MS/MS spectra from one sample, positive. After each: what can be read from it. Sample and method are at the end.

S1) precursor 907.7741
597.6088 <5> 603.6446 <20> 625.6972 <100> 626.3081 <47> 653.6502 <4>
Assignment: Best ion formula, uncertain: C57H104NaO6+. Some main peaks are unassigned, so the spectrum may be mixed. It comes off at 28.2 min.

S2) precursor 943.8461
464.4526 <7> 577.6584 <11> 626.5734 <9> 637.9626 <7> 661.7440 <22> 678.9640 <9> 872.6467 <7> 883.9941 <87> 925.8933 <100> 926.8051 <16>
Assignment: Best ion formula, uncertain: C59H111N2O6+. Another ion of the same compound would help confirm this. It comes off at 28.3 min.

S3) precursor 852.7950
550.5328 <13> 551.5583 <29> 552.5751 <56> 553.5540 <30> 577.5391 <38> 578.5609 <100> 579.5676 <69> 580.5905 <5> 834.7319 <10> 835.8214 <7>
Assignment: Best ion formula, uncertain: C53H104NO6+. What was isolated is the M+2 isotope of that ion. It comes off at 28.3 min.

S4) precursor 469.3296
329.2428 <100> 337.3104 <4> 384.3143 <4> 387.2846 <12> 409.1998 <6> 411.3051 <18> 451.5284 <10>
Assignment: Best ion formula, uncertain: C28H46NaO4+. A better scan would help confirm this. It comes off at 28.2 min.

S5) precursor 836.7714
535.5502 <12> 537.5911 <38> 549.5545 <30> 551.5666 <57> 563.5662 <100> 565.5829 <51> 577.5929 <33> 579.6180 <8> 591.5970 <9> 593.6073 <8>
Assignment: Best ion formula, uncertain: C52H102NO6+. Likely class: Glycerolipids. A better scan would help confirm this. Confidence 0.80. It comes off at 28.1 min.
Assigned peaks: 577.5929 C39H77O2+

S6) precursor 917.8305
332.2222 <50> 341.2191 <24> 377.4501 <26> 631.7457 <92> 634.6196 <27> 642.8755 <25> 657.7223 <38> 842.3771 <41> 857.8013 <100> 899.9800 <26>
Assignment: Best ion formula, uncertain: C57H109N2O6+. Another ion of the same compound would help confirm this. It comes off at 28.3 min.

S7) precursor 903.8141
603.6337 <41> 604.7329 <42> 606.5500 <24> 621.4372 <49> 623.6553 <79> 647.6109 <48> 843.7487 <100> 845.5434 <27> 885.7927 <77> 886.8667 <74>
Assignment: Best ion formula, uncertain: C56H107N2O6+. Another ion of the same compound would help confirm this. It comes off at 28.1 min.

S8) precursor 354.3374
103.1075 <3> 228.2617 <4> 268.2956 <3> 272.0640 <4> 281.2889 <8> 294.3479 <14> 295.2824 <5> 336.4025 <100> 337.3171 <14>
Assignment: Best ion formula, uncertain: C22H44NO2+. Some main peaks are unassigned, so the spectrum may be mixed. It comes off at 28.2 min.

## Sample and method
Sample origin: Homo sapiens
Instrument: LTQ Orbitrap Velos
Sample: material: cells; treatment: viral protein NSP2 plasmid; strain: HEK293T; time: 48 h
Dataset: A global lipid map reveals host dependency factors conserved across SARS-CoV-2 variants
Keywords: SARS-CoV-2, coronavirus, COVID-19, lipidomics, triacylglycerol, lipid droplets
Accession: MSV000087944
